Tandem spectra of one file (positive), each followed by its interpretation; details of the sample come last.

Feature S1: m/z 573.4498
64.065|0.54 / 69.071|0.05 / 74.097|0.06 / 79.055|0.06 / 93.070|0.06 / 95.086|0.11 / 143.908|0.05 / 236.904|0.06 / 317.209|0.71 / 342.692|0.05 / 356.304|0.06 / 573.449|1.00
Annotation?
By mass alone: 95.086 C7H11+, 93.070 C7H9+, 79.055 C6H7+, 74.097 C4H12N+, 69.071 C5H9+. No confident formula. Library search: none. Retention 9.3 min.

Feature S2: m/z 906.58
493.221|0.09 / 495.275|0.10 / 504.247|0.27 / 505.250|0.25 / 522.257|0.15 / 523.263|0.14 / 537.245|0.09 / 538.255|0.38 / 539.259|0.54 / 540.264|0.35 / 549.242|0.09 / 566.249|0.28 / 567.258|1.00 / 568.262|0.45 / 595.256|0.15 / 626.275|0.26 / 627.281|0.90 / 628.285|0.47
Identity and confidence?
No confident formula. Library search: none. Retention 9.4 min.

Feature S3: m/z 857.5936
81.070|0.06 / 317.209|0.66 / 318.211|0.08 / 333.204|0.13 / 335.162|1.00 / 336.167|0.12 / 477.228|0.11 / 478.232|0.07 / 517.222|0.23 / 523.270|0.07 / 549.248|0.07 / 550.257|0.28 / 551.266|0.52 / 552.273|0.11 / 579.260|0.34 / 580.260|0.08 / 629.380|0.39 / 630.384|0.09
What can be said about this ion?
By mass alone: 81.070 C6H9+. No confident formula. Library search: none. Retention 9.8 min.

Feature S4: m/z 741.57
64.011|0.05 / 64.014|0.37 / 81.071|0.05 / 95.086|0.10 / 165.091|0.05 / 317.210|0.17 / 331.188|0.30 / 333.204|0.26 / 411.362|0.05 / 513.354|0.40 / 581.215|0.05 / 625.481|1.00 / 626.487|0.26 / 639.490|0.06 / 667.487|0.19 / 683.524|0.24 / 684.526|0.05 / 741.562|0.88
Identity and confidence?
By mass alone: 95.086 C7H11+, 81.071 C6H9+. No confident formula. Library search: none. Retention 10.3 min.

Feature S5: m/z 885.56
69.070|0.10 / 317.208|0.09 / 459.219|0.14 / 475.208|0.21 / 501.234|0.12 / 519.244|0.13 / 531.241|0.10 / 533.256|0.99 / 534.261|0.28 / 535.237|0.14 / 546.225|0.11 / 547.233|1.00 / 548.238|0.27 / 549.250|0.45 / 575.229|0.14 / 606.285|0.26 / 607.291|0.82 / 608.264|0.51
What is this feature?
By mass alone: 69.070 C5H9+. No confident formula. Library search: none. Retention 10.6 min.

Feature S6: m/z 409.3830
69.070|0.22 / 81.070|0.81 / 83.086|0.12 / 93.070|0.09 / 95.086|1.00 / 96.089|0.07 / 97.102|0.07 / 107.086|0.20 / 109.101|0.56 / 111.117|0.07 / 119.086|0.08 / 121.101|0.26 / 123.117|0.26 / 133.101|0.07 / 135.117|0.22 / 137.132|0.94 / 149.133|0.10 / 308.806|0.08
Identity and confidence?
By mass alone: 149.133 C11H17+, 137.132 C10H17+, 135.117 C10H15+, 133.101 C10H13+, 123.117 C9H15+, 119.086 C9H11+, 111.117 C8H15+, 109.101 C8H13+, 107.086 C8H11+, 97.102 C7H13+, 95.086 C7H11+, 93.070 C7H9+, 83.086 C6H11+, 81.070 C6H9+, 69.070 C5H9+. No confident formula. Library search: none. Retention 11.0 min.

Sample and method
Source: Euphorbiaceae
Mass spectrometer: Q-Exactive Plus
Preparation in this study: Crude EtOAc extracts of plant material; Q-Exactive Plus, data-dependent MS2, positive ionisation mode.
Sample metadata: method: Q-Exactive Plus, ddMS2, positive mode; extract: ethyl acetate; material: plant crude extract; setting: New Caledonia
Dataset: New Caledonian Euphorbiaceae part1
